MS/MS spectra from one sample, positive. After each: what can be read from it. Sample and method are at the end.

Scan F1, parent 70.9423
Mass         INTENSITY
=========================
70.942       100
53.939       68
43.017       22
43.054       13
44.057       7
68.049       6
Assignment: Likely inorganic or metal-containing ion. A better scan would help confirm this.

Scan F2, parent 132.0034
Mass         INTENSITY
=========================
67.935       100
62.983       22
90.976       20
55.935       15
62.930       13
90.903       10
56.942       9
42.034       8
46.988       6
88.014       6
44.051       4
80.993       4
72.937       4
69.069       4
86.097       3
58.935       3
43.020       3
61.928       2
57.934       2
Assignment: Likely inorganic or metal-containing ion.

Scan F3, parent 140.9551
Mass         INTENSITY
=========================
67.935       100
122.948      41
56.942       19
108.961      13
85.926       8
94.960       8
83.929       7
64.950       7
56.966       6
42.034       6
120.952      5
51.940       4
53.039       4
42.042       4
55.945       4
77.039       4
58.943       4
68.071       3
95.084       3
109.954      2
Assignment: Likely inorganic or metal-containing ion.

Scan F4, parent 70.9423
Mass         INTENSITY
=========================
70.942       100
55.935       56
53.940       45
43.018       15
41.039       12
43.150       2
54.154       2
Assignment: Likely inorganic or metal-containing ion.

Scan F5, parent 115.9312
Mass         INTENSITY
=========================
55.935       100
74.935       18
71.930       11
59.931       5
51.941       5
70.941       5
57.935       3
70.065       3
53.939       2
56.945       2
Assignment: Likely inorganic or metal-containing ion.

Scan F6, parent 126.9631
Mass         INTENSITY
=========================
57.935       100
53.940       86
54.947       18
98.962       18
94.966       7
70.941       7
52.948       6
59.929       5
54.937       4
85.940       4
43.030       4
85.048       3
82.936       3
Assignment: Likely inorganic or metal-containing ion.

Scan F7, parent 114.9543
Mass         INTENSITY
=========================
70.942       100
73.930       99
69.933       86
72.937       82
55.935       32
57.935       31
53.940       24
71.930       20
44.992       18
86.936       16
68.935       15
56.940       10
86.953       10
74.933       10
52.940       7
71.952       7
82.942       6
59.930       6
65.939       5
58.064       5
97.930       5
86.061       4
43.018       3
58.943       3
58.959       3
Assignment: Likely inorganic or metal-containing ion.

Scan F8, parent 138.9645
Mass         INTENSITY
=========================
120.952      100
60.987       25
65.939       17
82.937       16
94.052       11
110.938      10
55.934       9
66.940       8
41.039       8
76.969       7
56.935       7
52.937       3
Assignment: Likely inorganic or metal-containing ion.

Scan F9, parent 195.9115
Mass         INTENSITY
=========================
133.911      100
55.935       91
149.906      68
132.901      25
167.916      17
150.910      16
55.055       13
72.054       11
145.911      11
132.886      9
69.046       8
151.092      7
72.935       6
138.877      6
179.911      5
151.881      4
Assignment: Likely inorganic or metal-containing ion.

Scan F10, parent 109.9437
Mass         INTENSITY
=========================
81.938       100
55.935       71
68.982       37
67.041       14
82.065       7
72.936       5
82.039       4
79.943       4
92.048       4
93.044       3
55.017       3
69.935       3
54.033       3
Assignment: Likely inorganic or metal-containing ion.

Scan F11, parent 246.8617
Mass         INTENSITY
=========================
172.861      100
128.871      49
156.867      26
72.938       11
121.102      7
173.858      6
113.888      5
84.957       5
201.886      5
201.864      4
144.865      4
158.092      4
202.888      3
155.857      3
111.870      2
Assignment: Likely inorganic or metal-containing ion.

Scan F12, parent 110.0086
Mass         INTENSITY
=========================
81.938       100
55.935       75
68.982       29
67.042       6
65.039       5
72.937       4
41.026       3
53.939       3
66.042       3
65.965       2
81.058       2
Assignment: Likely inorganic or metal-containing ion.

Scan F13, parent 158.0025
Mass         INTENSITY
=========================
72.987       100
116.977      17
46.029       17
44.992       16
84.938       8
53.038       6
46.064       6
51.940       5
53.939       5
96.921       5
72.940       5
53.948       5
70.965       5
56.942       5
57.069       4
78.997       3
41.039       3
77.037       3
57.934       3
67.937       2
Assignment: Likely inorganic or metal-containing ion.

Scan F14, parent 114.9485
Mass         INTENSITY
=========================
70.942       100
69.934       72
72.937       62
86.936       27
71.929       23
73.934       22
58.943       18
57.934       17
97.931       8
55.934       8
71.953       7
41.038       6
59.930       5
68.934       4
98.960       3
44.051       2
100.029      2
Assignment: Likely inorganic or metal-containing ion.

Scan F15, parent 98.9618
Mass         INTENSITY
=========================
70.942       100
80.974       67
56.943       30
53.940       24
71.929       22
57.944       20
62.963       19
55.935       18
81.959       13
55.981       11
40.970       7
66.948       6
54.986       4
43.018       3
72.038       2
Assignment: Likely inorganic or metal-containing ion.

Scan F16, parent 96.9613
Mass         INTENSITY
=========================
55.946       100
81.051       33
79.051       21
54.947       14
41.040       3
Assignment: Likely inorganic or metal-containing ion.

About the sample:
Organism or sample type: Homo sapiens
Mass spectrometer: 6545 Q-TOF LC/MS
Dataset: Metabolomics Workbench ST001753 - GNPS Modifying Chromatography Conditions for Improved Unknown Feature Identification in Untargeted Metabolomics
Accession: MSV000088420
